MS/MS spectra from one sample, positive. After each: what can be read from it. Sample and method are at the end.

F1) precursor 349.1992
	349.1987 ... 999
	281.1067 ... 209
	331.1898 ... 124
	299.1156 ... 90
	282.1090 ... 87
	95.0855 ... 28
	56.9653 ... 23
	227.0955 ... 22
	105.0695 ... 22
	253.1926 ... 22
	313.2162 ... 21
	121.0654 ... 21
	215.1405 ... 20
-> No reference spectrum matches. Formula: undetermined. Mass differences fit H2O to 331.1898. Fragments with one fitting formula: 121.0654 C8H9O+, 105.0695 C8H9+, 95.0855 C7H11+. Elutes at 5.2 min.

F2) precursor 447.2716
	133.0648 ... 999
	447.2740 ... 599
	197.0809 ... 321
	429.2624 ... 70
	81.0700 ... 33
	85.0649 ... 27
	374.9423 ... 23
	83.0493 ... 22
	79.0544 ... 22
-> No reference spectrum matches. Candidate ion formulas, none certain: C24H40NaO6+ (score 0.24, explains 81%). Elutes at 5.2 min.

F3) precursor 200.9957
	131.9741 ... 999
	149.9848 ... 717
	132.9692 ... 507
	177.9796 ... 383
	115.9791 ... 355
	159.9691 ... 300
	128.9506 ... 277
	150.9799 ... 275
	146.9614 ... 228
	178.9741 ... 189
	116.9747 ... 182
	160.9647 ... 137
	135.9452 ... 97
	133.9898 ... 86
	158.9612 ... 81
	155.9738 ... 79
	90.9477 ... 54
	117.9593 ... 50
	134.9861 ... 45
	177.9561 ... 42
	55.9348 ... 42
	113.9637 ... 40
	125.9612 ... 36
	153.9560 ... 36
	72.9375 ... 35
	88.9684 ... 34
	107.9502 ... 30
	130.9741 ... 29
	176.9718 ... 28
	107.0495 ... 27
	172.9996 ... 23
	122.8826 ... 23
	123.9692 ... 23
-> Likely inorganic or metal-containing ion. Confidence 0.80. Elutes at 5.4 min.

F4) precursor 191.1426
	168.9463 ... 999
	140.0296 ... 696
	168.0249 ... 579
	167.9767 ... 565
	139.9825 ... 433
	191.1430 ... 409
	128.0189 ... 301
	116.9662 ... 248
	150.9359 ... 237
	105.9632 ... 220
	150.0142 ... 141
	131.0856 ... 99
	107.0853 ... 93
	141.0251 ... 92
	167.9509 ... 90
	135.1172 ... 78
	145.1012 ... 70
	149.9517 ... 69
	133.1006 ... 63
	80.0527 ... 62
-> Best ion formula, uncertain: C13H19O+. The call may need more than this one scan. Much of the strong signal is not assigned to this ion. Elutes at 5.4 min.

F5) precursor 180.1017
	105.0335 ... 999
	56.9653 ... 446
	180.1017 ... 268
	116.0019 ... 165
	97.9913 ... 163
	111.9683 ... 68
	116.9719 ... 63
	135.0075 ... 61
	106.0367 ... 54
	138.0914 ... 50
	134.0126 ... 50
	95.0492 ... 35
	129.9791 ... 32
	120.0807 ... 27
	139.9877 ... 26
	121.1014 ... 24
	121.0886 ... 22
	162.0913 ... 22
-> Best ion formula, uncertain: C10H14NO2+. Another ion of the same compound would help confirm this. Confidence 0.86. Elutes at 5.1 min.
Peak formulas, by exact mass: 105.0335 C7H5O+ loss of C3H9NO; 180.1017 C10H14NO2+ precursor

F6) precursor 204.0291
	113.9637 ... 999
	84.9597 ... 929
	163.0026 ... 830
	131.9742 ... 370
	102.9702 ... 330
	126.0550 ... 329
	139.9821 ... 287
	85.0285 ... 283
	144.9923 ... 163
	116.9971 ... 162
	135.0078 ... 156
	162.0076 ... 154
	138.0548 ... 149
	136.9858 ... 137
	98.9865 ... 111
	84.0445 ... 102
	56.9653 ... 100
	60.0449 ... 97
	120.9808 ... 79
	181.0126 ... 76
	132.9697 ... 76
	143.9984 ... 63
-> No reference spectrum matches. Formula: undetermined. Fragments with one fitting formula: 138.0548 C7H8NO2+, 126.0550 C6H8NO2+, 60.0449 C2H6NO+. Elutes at 5.4 min.

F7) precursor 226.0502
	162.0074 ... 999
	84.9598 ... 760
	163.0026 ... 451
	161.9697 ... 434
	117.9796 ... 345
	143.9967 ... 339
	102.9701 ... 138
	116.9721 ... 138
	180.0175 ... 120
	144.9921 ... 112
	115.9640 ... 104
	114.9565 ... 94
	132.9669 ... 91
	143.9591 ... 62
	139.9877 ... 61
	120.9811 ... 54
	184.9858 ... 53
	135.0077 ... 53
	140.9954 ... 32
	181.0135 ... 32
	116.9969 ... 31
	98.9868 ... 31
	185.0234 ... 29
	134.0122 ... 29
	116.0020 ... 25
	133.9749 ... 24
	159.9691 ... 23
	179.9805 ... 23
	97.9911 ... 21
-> Reads as calcium adduct ion (CaC7H12N3O3+). Confidence 0.57. Elutes at 5.7 min.

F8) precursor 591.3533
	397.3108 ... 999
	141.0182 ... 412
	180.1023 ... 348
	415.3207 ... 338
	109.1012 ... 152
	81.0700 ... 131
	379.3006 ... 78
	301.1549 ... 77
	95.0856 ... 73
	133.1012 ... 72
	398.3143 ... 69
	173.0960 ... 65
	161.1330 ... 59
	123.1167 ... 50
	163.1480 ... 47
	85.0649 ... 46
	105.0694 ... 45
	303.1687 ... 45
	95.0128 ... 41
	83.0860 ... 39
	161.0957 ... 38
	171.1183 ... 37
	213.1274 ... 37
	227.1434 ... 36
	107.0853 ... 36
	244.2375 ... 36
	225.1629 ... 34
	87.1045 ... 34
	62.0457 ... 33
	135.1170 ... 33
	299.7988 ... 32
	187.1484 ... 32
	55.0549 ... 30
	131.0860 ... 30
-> C33H51O9+; most likely C33H50O9 as [M+H]+. No structure assigned. Class: Steroids and steroid derivatives. Confidence 0.75. Elutes at 5.2 min.
Peak formulas, by exact mass: 81.0700 C6H9+; 85.0649 C5H9O+; 95.0128 C5H3O2+; 95.0856 C7H11+; 105.0694 C8H9+; 109.1012 C8H13+; 123.1167 C9H15+; 133.1012 C10H13+; 141.0182 C6H5O4+; 161.1330 C12H17+; 163.1480 C12H19+; 173.0960 C12H13O+; 379.3006 C27H39O+; 397.3108 C27H41O2+; 415.3207 C27H43O3+

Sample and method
Organism or sample type: Homo sapiens
Instrument: Q Exactive
Study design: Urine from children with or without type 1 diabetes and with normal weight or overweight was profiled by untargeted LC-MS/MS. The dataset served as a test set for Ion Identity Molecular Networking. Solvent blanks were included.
Material: urine
Method: C18 RP-UHPLC, positive mode, Q Exactive
Dataset: IIN - Seed Urine Data
Repository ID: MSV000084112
